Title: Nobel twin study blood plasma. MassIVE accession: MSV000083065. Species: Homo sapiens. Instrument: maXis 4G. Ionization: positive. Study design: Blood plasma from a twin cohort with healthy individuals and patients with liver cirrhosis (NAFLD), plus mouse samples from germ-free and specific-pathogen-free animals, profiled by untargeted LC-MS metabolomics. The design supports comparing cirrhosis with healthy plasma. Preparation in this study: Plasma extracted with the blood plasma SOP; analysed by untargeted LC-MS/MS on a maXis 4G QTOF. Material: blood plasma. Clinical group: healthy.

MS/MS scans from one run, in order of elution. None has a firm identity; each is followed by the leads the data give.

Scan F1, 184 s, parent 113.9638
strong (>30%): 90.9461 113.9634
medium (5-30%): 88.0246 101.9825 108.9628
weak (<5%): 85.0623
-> Reads as inorganic or metal-containing ion. Estimated probability 0.65.

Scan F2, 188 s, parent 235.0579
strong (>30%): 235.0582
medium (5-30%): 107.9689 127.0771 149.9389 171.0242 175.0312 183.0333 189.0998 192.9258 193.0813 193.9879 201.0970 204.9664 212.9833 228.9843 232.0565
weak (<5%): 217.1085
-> The ion is C10H12NaO5+. This ion alone may not settle the call.

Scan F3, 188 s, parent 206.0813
strong (>30%): 118.0645 [C8H8N+ loss of C3H4O3] 130.0652 [C9H8N+ loss of C2H4O3] 160.0763 [C10H10NO+ loss of CH2O2] 188.0703 [C11H10NO2+ loss of H2O] 206.0829 [C11H12NO3+ (precursor)]
medium (5-30%): 102.9701 109.0995 115.0539 [C9H7+ loss of C2H5NO3] 119.0686 127.0285 130.0372 130.9464 131.0687 136.9505 142.0676 143.0733 143.9973 144.0817 [C10H10N+ loss of CH2O3] 145.0869 146.0605 [C9H8NO+ loss of C2H4O2] 147.9876 148.0420 157.0067 157.0877 162.0908 [C10H12NO+ loss of CO2] 163.1184 164.0300 165.0510 170.0604 [C11H8NO+ loss of 2 H2O] 171.0607 177.9559 181.9486 189.0769 195.0236 197.0072
weak (<5%): 189.0556 [C11H9O3+ loss of NH3]
-> [M+H]+ of C11H11NO3; probably Indolelactic acid, O=C(O)C(O)Cc1c[nH]c2ccccc12 or a near isomer. Class: Indoles and derivatives. Estimated probability 0.82.
Possible structures for C11H11NO3 [M+H]+ (probability): 42% Indolelactic acid, O=C(O)C(O)Cc1c[nH]c2ccccc12; 58% something else

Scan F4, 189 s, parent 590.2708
strong (>30%): 414.2393 [C23H32N3O4+ loss of C6H8O6] 415.2440 590.2730 [C29H40N3O10+ (precursor)]
medium (5-30%): 265.1540 [C14H21N2O3+] 412.2222 [C23H30N3O4+ loss of C6H10O6]
weak (<5%): 266.1566 416.2346 [C26H30N3O2+ loss of C3H10O8]
-> Tentatively Cc1cccc(C)c1NC(=O)CN1CCN(CC(O)COc2ccccc2OC2OC(C(=O)O)C(O)C(O)C2O)CC1 or a related isomer (C29H39N3O10, [M+H]+). Estimated probability 0.58.
Possible structures for C29H39N3O10 [M+H]+ (probability): 58% Cc1cccc(C)c1NC(=O)CN1CCN(CC(O)COc2ccccc2OC2OC(C(=O)O)C(O)C(O)C2O)CC1; 3% Cc1cccc(C)c1NC(=O)CN1CCN(CC(COc2ccccc2O)OC2OC(C(=O)O)C(O)C(O)C2O)CC1 (in silico); 39% something else

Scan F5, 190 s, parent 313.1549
strong (>30%): 120.0808 [C8H10N+ loss of C10H11NO3] 313.1533 [C18H21N2O3+ (precursor)]
medium (5-30%): 121.0890 166.0851 247.0146
weak (<5%): 153.0562 181.0912 204.9393 222.0390 226.0036 287.0986
-> Tentatively Phe-Phe, NC(Cc1ccccc1)C(=O)NC(Cc1ccccc1)C(=O)O or a related isomer (C18H20N2O3, [M+H]+). Estimated probability 0.58.
Possible structures for C18H20N2O3 [M+H]+ (probability): 58% Phe-Phe, NC(Cc1ccccc1)C(=O)NC(Cc1ccccc1)C(=O)O; 42% something else

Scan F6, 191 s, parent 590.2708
strong (>30%): 414.2405 590.2744 [C29H40N3O10+ (precursor)]
medium (5-30%): 265.1563 412.2238 [C23H30N3O4+ loss of C6H10O6] 413.2301 415.2439 416.2444 588.2588
weak (<5%): 266.1566
-> Tentatively Cc1cccc(C)c1NC(=O)CN1CCN(CC(O)COc2ccccc2OC2OC(C(=O)O)C(O)C(O)C2O)CC1 or a related isomer (C29H39N3O10, [M+H]+). Estimated probability 0.59.
Possible structures for C29H39N3O10 [M+H]+ (probability): 59% Cc1cccc(C)c1NC(=O)CN1CCN(CC(O)COc2ccccc2OC2OC(C(=O)O)C(O)C(O)C2O)CC1; 3% Cc1cccc(C)c1NC(=O)CN1CCN(CC(COc2ccccc2O)OC2OC(C(=O)O)C(O)C(O)C2O)CC1 (in silico); 38% something else

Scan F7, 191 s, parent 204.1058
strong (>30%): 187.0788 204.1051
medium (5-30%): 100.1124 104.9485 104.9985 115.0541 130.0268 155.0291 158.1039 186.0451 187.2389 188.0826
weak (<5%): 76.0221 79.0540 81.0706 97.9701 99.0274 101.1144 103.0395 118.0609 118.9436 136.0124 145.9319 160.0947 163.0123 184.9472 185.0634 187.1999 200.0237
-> Ion formula probably C9H18NO2S+.

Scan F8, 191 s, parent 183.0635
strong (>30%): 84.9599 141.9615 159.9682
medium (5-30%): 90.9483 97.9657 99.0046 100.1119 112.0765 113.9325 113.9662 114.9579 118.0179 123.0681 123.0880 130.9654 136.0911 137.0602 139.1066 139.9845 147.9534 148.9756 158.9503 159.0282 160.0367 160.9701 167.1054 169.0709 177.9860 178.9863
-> Reads as inorganic or metal-containing ion. This scan alone may not settle the call. Estimated probability 0.74.

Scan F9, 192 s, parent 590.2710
strong (>30%): 414.2397 [C23H32N3O4+ loss of C6H8O6] 590.2725 [C29H40N3O10+ (precursor)]
medium (5-30%): 251.1426 [C18H19O+] 265.1543 [C14H21N2O3+] 412.2236 [C23H30N3O4+ loss of C6H10O6] 413.2249 415.2420 588.2624
weak (<5%): 155.1183 [C8H15N2O+] 416.2482
-> Tentatively Cc1cccc(C)c1NC(=O)CN1CCN(CC(O)COc2ccccc2OC2OC(C(=O)O)C(O)C(O)C2O)CC1 or a related isomer (C29H39N3O10, [M+H]+). Estimated probability 0.58.
Possible structures for C29H39N3O10 [M+H]+ (probability): 58% Cc1cccc(C)c1NC(=O)CN1CCN(CC(O)COc2ccccc2OC2OC(C(=O)O)C(O)C(O)C2O)CC1; 3% Cc1cccc(C)c1NC(=O)CN1CCN(CC(COc2ccccc2O)OC2OC(C(=O)O)C(O)C(O)C2O)CC1 (in silico); 39% something else

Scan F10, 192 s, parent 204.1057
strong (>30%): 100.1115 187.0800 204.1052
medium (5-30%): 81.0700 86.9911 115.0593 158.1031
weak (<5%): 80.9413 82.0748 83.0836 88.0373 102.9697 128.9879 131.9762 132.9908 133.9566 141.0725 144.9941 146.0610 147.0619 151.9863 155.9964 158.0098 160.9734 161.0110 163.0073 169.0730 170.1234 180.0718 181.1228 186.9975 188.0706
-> Ion formula probably C9H18NO2S+.

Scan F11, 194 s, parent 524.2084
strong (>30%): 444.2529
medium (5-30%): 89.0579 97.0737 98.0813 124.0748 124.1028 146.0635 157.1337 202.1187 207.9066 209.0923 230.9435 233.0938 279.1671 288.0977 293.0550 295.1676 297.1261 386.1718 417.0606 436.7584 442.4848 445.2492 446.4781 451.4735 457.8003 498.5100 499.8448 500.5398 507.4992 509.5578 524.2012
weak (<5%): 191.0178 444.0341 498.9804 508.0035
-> Ion formula probably C24H34N3O8S+. This scan alone may not settle the call.

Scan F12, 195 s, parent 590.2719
strong (>30%): 414.2400 [C23H32N3O4+ loss of C6H8O6] 590.2717 [C29H40N3O10+ (precursor)]
medium (5-30%): 265.1561 [C14H21N2O3+] 415.2437
-> Tentatively Cc1cccc(C)c1NC(=O)CN1CCN(CC(O)COc2ccccc2OC2OC(C(=O)O)C(O)C(O)C2O)CC1 or a related isomer (C29H39N3O10, [M+H]+). Estimated probability 0.61.
Possible structures for C29H39N3O10 [M+H]+ (probability): 61% Cc1cccc(C)c1NC(=O)CN1CCN(CC(O)COc2ccccc2OC2OC(C(=O)O)C(O)C(O)C2O)CC1; 3% Cc1cccc(C)c1NC(=O)CN1CCN(CC(COc2ccccc2O)OC2OC(C(=O)O)C(O)C(O)C2O)CC1 (in silico); 36% something else

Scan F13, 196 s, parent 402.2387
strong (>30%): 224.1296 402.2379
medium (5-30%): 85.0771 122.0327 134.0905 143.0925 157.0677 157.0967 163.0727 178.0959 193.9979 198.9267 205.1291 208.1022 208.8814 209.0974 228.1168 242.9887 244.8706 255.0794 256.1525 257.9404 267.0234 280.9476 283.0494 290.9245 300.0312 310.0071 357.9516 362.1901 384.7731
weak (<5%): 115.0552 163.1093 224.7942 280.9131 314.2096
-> Ion formula probably C22H32N3O4+.

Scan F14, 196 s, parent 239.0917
strong (>30%): 179.0705 [C10H11O3+ loss of C2H4O2] 193.0864 [C11H13O3+ loss of CH2O2] 239.0928 [C12H15O5+ (precursor)]
medium (5-30%): 133.0643 [C9H9O+ loss of C3H6O4] 137.0589 [C8H9O2+ loss of C4H6O3] 147.0413 147.0788 165.0545 [C9H9O3+ loss of C3H6O2] 180.0753 192.0284 194.0892 221.0819 [C12H13O4+ loss of H2O]
weak (<5%): 131.0836 197.0532 215.0548 222.1003 227.0361
-> C12H15O5+; most likely C12H14O5 as [M+H]+. No structure assigned. This scan alone may not settle the call. Estimated probability 0.90.
Possible structures for C12H14O5 [M+H]+ (probability): 19% 3-carboxy-4-methyl-5-propylene-2-furanpropanoic acid, CC=Cc1oc(CCC(=O)O)c(C(=O)O)c1C; 4% 3,4-dimethyl-5-carboxyethyl-2-furanacrylic acid, Cc1c(C=CC(=O)O)oc(CCC(=O)O)c1C; 77% something else

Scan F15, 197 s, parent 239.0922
strong (>30%): 179.0707 [C10H11O3+ loss of C2H4O2] 193.0871 [C11H13O3+ loss of CH2O2] 239.0927 [C12H15O5+ (precursor)]
medium (5-30%): 165.0543 [C9H9O3+ loss of C3H6O2] 180.0741 194.0893 221.0807 [C12H13O4+ loss of H2O]
weak (<5%): 119.0482 175.0769 222.0851
-> C12H15O5+; most likely C12H14O5 as [M+H]+. No structure assigned. This scan alone may not settle the call. Estimated probability 0.90.
Possible structures for C12H14O5 [M+H]+ (probability): 19% 3-carboxy-4-methyl-5-propylene-2-furanpropanoic acid, CC=Cc1oc(CCC(=O)O)c(C(=O)O)c1C; 4% 3,4-dimethyl-5-carboxyethyl-2-furanacrylic acid, Cc1c(C=CC(=O)O)oc(CCC(=O)O)c1C; 77% something else

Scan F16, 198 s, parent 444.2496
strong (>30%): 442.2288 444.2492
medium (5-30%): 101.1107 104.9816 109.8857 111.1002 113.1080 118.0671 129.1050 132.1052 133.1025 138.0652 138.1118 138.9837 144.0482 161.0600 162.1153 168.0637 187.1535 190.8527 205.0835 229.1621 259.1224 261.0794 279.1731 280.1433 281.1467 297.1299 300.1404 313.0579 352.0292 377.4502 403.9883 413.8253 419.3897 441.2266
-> Ion formula probably C24H34N3O5+.
